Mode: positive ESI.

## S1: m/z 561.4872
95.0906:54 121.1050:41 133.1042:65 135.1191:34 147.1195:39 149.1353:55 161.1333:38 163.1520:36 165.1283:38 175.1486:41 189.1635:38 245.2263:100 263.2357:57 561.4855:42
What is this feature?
Composition C36H65O4+; not identified further. This scan alone may not settle the call. Retention 444 s.

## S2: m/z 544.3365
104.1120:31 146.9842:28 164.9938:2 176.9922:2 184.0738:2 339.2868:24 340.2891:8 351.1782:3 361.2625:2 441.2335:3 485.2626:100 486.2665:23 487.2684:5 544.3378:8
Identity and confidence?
Composition C26H52NNaO7P+; not identified further. Retention 370 s.

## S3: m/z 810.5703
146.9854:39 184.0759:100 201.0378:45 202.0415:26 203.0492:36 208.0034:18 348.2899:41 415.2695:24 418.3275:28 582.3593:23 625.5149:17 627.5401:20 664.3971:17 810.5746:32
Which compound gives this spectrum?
Not annotated. Retention 503 s.

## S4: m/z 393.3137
134.1003:16 145.1039:6 157.1040:4 197.1320:5 199.1120:7[C14H15O+ (loss of C14H26)] 224.1563:9 241.1569:8 253.1579:19 254.1642:5 267.1753:10[C19H23O+ (loss of C9H18)] 268.1824:100[C19H24O+•] 269.1875:22 323.2595:6 393.3119:26
What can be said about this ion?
Best ion formula, uncertain: C28H41O+. This scan alone may not settle the call. Retention 539 s.
Chance of each structure: Ergosterol peroxide, CC(C)C(C)C=CC(C)C1CCC2C1(C)CCC1C23C=CC2(CC(O)CCC12C)OO3 as [M+H-2H2O]+, p=0.30 | 3beta,5alpha-dihydroxyergosta-7,22-dien-6-one, CC(C)C(C)C=CC(C)C1CCC2C3=CC(=O)C4(O)CC(O)CCC4(C)C3CCC21C as [M+H-2H2O]+, p=0.05 | C=C1CCC(O)CC1=CC=C1C=CCC2(C)C1CCC2C(C)C=CC(=C)C(C)C as [M+H]+, p=0.04 | not listed, p=0.61

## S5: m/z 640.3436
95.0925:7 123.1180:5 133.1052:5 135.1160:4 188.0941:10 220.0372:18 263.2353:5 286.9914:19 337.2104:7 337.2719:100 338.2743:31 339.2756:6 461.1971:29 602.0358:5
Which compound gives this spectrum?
Best ion formula, uncertain: C29H55NO12P+. This scan alone may not settle the call. Retention 334 s.

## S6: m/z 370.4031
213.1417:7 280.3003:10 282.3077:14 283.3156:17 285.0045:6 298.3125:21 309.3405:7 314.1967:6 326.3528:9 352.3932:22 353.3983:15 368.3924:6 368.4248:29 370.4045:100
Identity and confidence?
Best ion formula, uncertain: C24H52NO+. Retention 528 s.

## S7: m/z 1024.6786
299.1684:22 354.2397:57 439.2902:100 440.2928:16 473.1952:13 522.2544:13 542.3172:16 553.3344:57 652.4063:55 653.4122:26 737.4524:48 738.4604:20 794.4795:32 907.5612:16[C43H75N10O11+ (loss of C6H15NO)]
Identity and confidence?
Best ion formula, uncertain: C49H90N11O12+. Retention 348 s.

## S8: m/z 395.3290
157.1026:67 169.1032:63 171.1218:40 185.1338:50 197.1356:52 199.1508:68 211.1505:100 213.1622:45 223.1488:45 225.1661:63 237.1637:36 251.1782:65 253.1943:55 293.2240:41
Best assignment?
Fragments with one fitting formula: 169.1032 C13H13+, 157.1026 C12H13+. Retention 430 s.

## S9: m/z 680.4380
114.1320:100 210.1484:6 261.1947:12 262.2031:6 289.1930:41[C17H25N2O2+] 290.1935:6 331.1909:19 332.1911:6 353.1711:58 354.1758:7 402.2703:67[C27H34N2O+•] 403.2789:15[C27H35N2O+] 515.3593:35[C29H47N4O4+ (loss of C9H11NO2)] 516.3625:18[C33H46N3O2+ (loss of C5H12N2O4)]
Identity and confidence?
Best ion formula, uncertain: C38H58N5O6+. Retention 273 s.

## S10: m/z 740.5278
231.2076:8[C12H27N2O2+] 255.1704:58 256.1690:16 340.2597:35 341.2607:8 354.2394:15[C18H32N3O4+] 368.2543:100 369.2537:39 453.3055:84[C18H41N6O7+] 454.3083:27 510.3208:49[C26H44N3O7+] 511.3371:11[C27H47N2O7+] 738.4212:15 738.9303:19
What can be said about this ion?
Likely formula C37H69N7O8 ([M+H]+, ion C37H70N7O8+). Likely class: Polypeptides. Retention 351 s.

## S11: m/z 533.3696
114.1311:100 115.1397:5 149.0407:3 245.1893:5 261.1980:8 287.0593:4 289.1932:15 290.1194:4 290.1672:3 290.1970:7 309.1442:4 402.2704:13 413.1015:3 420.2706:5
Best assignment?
Best ion formula, uncertain: C29H49N4O5+. Much of the strong signal is not assigned to this ion. Retention 247 s.

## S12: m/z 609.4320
183.1519:50 184.1564:4 197.1308:11[C10H17N2O2+] 201.1619:19[C10H21N2O2+] 202.1643:5 211.1454:100[C11H19N2O2+] 212.1491:17 310.2122:8 323.2437:4 324.2276:82 325.2294:18 339.2885:16[C17H35N6O+] 409.2786:30[C16H37N6O6+] 410.2799:7
Which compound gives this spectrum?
Likely formula C31H56N6O6 ([M+H]+, ion C31H57N6O6+). Retention 357 s.
Chance of each structure for C31H56N6O6 [M+H]+: CCC(C)C(NC(=O)C1CCCN1)C(=O)NC(CC(C)C)C(=O)NC(C)(C)C(=O)N1CCCC1C(=O)NC(CO)C(C)C, p=0.13 | not listed, p=0.87

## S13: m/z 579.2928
95.0906:11 98.9890:19 105.0765:8 109.1074:14 125.0056:7 147.1208:11 155.0130:100 183.1551:8 187.1396:9 245.2353:11 263.2318:18 337.2744:35[C21H37O3+] 338.2742:7 409.2827:8[C20H41O8+ (loss of C7H7O3P)]
Which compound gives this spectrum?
Best ion formula, uncertain: C27H48O11P+. Another ion of the same compound would help confirm this. Retention 335 s.

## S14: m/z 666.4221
100.1171:48 142.0887:5 210.1490:7[C12H20NO2+] 227.1760:8[C12H23N2O2+] 247.1810:52[C15H23N2O+] 248.1849:8 275.1748:100 276.1777:18 279.1707:9[C15H23N2O3+] 357.2150:9[C16H29N4O5+] 388.2580:60[C17H34N5O5+] 389.2607:17 501.3415:54[C34H45O3+ (loss of C3H11N5O3)] 502.3452:16
What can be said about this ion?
Likely formula C37H55N5O6 ([M+H]+, ion C37H56N5O6+). Likely class: Carboxylic acids and derivatives. Retention 269 s.

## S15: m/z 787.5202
107.0906:1 109.1053:13 123.1190:2 125.0042:1 127.1158:12 133.1049:8 151.1136:6 169.1239:13[C10H17O2+] 170.1254:1 184.0754:100 185.0782:8 186.0825:1 187.1335:6
Which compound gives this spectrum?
Best ion formula, uncertain: C39H77N2NaO10P+. Another ion of the same compound would help confirm this. Retention 431 s.

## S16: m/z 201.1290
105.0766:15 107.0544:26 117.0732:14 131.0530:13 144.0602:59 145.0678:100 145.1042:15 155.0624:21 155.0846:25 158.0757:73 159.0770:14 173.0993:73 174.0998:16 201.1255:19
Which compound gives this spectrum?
Losses from the precursor: C2H4 to 173.0993, C4H8 to 145.0678. Retention 302 s.

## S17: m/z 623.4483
183.1506:43[C10H19N2O+] 211.1451:96[C11H19N2O2+] 212.1481:11 215.1759:22[C11H23N2O2+] 296.1968:19 324.2275:100 325.2307:18 393.9697:13 409.2797:36[C16H37N6O6+] 455.9862:11 475.9929:13 477.9885:23 540.0055:58 558.0152:20
What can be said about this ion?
[M+H]+ of C32H58N6O6; a weak lead is CCC(C)C(NC(=O)C1CCCN1)C(=O)NC(CC(C)C)C(=O)NC(C)(C)C(=O)N1CCCC1C(=O)NC(CO)CC(C)C or something close to it. Retention 381 s.
Chance of each structure for C32H58N6O6 [M+H]+: CCC(C)C(NC(=O)C1CCCN1)C(=O)NC(CC(C)C)C(=O)NC(C)(C)C(=O)N1CCCC1C(=O)NC(CO)CC(C)C, p=0.20 | not listed, p=0.80

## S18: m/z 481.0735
109.0329:8[C3H9O2S+] 141.0326:11[C2H9N2O3S+] 177.0653:4 178.0634:17[C10H10O3+•] 188.0635:5 197.0262:4 198.0299:8 205.0607:5[C10H9N2O3+] 216.0544:4 231.0152:100 232.0213:10 233.0104:7 234.0615:5 251.0647:23[C15H11N2S+]
What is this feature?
Likely formula C20H20N2O8S2 ([M+H]+, ion C20H21N2O8S2+). Retention 246 s.
Chance of each structure for C20H20N2O8S2 [M+H]+: Gliovirin, COc1ccc(C2SSC34CC56OC5C=CC(O)C6ON3C(=O)C2NC4=O)c(O)c1OC, p=0.18 | COc1ccc(C2SC3NC(=O)C4(CC56OC5C=CC(O)C6ON4C3=O)S2)c(O)c1OC, p=0.06 | not listed, p=0.76

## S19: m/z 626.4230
183.1490:29 211.1455:56[C11H19N2O2+] 228.1712:12[C11H22N3O2+] 229.1546:7 296.1972:67[C15H26N3O3+] 297.2000:15 324.2287:7[C17H30N3O3+] 381.2516:38[C19H33N4O4+] 382.2488:11 478.9960:7 541.0016:15 623.0322:100 624.0346:35 626.4268:9[C30H56N7O7+ precursor]
Which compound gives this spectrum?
Best ion formula, uncertain: C30H56N7O7+. Retention 395 s.
Chance of each structure for C30H55N7O7 [M+H]+: CC(C)CC(CO)NC(=O)C(CCC(N)=O)NC(=O)C(C)(C)NC(=O)C(C)(C)NC(=O)C(CC(C)C)NC(=O)C1CCCN1 (in silico), p=0.10 | not listed, p=0.90

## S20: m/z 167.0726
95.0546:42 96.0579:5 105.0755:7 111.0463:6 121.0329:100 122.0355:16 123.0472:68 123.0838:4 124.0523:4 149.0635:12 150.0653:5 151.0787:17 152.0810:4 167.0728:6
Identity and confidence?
Losses from the precursor: H2O to 149.0635, C2H6O to 121.0329. Retention 323 s.

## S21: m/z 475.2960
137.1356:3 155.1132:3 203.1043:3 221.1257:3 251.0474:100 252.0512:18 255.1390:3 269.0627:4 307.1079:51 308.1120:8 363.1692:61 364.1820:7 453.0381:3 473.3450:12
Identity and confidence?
Composition C28H44O4P+; not identified further. This scan alone may not settle the call. Retention 539 s.

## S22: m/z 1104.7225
161.1376:4 227.1314:5 282.2687:7 294.1605:4 299.1663:5[C19H23O3+] 300.2972:6 326.2711:4[C19H36NO3+] 646.6056:9 664.6272:5[C42H82NO4+] 665.6241:5 682.5690:7 682.6341:100 683.6441:40 684.6473:16
What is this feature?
[M+H]+ of C54H106NO19P; a weak lead is MIPC-D (C24), CCCCCCCCCCCCCCCCCCCCCC(O)C(O)C(=O)NC(COP(=O)(O)OC1C(O)C(O)C(O)C(O)C1OC1OC(CO)C(O)C(O)C1O)C(O)C(O)CCCCCCCCCCCCCC or something close to it. Retention 741 s.
Chance of each structure for C54H106NO19P [M+H]+: MIPC-D (C24), CCCCCCCCCCCCCCCCCCCCCC(O)C(O)C(=O)NC(COP(=O)(O)OC1C(O)C(O)C(O)C(O)C1OC1OC(CO)C(O)C(O)C1O)C(O)C(O)CCCCCCCCCCCCCC, p=0.10 | not listed, p=0.90

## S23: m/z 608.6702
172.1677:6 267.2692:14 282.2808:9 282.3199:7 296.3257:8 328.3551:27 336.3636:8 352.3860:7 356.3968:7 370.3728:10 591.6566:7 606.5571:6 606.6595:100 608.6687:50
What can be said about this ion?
Tentative formulas, best first: C41H86NO+, score 0.17. Retention 680 s.

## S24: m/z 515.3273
147.1193:6 197.0375:15[C9H10O3P+] 215.0476:11[C9H12O4P+] 253.0975:4 291.0789:45[C15H16O4P+] 292.0805:6 347.1404:80[C19H24O4P+ (loss of C12H24)] 348.1437:10 385.1935:4[C23H30O3P+ (loss of C8H18O)] 403.2028:100[C23H32O4P+ (loss of C8H16)] 404.2047:28 405.2144:4 459.2617:16 515.3294:7[C31H48O4P+ precursor]
What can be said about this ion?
Likely formula C31H47O4P ([M+H]+, ion C31H48O4P+). Retention 495 s.
Chance of each structure for C31H47O4P [M+H]+: CC(=O)CP(=O)(Oc1ccc(C(C)(C)C)cc1C(C)(C)C)Oc1ccc(C(C)(C)C)cc1C(C)(C)C (in silico), p=0.06 | CC(C)(C)c1cc2c(c(C(C)(C)C)c1)OP(=O)(O)Oc1c(cc(C(C)(C)C)cc1C(C)(C)C)CCC2, p=0.06 | not listed, p=0.88

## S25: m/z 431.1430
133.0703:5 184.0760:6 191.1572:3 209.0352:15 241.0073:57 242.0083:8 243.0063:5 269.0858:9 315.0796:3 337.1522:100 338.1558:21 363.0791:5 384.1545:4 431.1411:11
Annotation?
Best ion formula, uncertain: C20H28N2NaO3S2+. Retention 338 s.

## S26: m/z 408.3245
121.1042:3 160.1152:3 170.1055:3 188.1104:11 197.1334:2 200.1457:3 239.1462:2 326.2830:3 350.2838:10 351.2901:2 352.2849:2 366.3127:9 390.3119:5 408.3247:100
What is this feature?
Unknown. Retention 519 s.

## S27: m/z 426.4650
272.2946:76[C17H38NO+ (loss of C11H22)] 273.3018:34 282.3281:12 300.3293:40[C19H42NO+ (loss of C9H18)] 301.3289:28 310.3452:12 338.3788:100[C23H48N+ (loss of C5H12O)] 339.3761:20 340.3929:21 341.3973:10 356.3891:78[C23H50NO+ (loss of C5H10)] 357.3947:14 424.4851:37 426.4652:25[C28H60NO+ precursor]
What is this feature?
Best ion formula, uncertain: C28H60NO+. Retention 721 s.

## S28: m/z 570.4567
133.0892:100 166.1255:14 177.1143:42 202.1087:7[C9H16NO4+] 235.1252:10 251.0551:8 261.0926:7 281.1928:8[C20H25O+] 283.1754:10[C12H27O7+] 283.2776:8 300.3048:10 327.2076:9 371.2272:38[C16H35O9+ (loss of C13H29N)] 372.2352:10
What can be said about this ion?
Best ion formula, uncertain: C29H64NO9+. Retention 420 s.

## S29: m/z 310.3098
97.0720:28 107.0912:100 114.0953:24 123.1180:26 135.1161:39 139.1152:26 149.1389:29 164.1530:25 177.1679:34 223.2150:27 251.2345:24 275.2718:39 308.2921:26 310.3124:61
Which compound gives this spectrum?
Best ion formula, uncertain: C20H40NO+. Much of the strong signal is not assigned to this ion. Retention 474 s.

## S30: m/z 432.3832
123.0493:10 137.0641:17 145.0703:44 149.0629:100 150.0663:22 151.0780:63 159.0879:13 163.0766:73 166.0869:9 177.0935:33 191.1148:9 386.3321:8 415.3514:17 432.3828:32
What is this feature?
Best ion formula, uncertain: C28H50NO2+. This scan alone may not settle the call. Much of the strong signal is not assigned to this ion. Retention 429 s.

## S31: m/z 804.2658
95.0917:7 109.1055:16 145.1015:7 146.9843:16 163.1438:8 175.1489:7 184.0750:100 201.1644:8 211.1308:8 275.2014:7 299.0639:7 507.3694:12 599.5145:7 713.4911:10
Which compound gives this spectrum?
Fragments with one fitting formula: 163.1438 C7H19N2O2+, 145.1015 C11H13+. Retention 541 s.

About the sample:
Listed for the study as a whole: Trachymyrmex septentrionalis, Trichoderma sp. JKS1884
MS platform: maXis
Sample metadata: time: day 2; extract: dichloromethane:methanol 2:1; material: ants; treatment: untreated (dry)
Project: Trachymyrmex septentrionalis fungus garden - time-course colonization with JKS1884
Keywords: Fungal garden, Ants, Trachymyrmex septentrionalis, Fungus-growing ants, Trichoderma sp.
